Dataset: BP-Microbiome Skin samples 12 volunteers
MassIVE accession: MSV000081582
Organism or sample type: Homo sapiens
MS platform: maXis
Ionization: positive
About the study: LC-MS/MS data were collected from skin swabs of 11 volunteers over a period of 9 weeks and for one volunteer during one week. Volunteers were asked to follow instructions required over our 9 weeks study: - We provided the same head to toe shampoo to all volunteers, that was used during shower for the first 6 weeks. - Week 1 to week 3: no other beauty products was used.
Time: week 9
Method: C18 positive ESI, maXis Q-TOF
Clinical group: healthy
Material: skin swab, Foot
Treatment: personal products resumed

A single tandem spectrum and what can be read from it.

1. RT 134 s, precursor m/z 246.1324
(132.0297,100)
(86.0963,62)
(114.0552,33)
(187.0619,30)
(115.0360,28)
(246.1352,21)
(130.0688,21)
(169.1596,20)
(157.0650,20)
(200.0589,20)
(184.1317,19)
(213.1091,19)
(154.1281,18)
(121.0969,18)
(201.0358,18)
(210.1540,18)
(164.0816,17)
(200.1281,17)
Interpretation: Ion formula probably C11H20NO5+. This spectrum alone may not be enough to confirm it.
Peaks:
- 157.0650 C11H9O+ (H11NO4 lost)
- 184.1317 C10H18NO2+ (CH2O3 lost)
- 200.1281 C10H18NO3+ (CH2O2 lost)
- 246.1352 C11H20NO5+ (precursor)
